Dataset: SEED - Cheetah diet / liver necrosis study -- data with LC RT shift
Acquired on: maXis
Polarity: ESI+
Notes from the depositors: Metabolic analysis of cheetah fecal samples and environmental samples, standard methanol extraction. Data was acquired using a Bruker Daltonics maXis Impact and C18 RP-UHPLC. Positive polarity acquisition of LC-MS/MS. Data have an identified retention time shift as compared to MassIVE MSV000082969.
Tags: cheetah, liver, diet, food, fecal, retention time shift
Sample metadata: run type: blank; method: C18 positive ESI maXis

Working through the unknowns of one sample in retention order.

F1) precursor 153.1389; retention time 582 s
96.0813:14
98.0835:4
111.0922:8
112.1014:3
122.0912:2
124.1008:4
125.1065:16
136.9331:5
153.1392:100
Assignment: Best ion formula, uncertain: C9H17N2+. This spectrum alone may not be enough to confirm it.
Fragment ions: 153.1392: C9H17N2+ precursor; 125.1065: C7H13N2+ (loss of C2H4); 111.0922: C6H11N2+ (loss of C3H6); 96.0813: C6H10N+ (loss of C3H7N)

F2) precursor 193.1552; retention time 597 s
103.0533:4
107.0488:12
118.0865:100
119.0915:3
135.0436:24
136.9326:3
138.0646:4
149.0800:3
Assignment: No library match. Ranked ion formulas (unconfirmed): C8H21N2O3+, score 0.14. By mass alone: 118.0865 C5H12NO2+.

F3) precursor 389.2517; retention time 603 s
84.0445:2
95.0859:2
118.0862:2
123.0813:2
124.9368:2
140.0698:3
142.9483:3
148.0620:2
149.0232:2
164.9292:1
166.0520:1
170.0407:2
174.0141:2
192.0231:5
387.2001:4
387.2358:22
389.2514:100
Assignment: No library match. No formula scored well. By mass alone: 118.0862 C5H12NO2+, 95.0859 C7H11+, 84.0445 C4H6NO+.

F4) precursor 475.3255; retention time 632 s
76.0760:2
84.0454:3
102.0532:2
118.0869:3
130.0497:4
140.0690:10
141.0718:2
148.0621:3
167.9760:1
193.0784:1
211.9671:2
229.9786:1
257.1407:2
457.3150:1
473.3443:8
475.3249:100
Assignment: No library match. No formula scored well. Mass differences fit H2O to 457.3150. By mass alone: 130.0497 C5H8NO3+, 118.0869 C5H12NO2+, 76.0760 C3H10NO+.

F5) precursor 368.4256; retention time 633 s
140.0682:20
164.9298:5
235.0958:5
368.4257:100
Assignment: Best ion formula, uncertain: C25H54N+.

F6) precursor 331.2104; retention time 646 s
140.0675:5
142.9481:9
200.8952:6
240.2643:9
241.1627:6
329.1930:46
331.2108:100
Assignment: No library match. Ranked ion formulas (unconfirmed): C21H31OS+, score 0.23.

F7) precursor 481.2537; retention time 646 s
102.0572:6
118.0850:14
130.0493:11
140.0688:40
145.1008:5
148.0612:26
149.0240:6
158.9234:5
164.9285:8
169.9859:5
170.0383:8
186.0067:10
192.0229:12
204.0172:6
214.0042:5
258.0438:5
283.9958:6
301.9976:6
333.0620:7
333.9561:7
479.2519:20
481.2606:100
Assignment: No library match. No formula scored well. By mass alone: 145.1008 C11H13+, 130.0493 C5H8NO3+.

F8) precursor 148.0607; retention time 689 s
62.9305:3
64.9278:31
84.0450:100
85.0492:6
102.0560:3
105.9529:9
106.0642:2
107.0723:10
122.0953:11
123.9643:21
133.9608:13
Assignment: Best ion formula, uncertain: C5H10NO4+. This spectrum alone may not be enough to confirm it.
Fragment ions: 84.0450: C4H6NO+ (loss of CH2O2 + H2O)
Chance of each structure for C5H9NO4 [M+H]+: glutamic acid, NC(CCC(=O)O)C(=O)O: 0.51; something else: 0.49

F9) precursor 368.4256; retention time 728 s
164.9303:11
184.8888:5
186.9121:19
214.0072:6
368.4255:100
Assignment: Best ion formula, uncertain: C25H54N+.
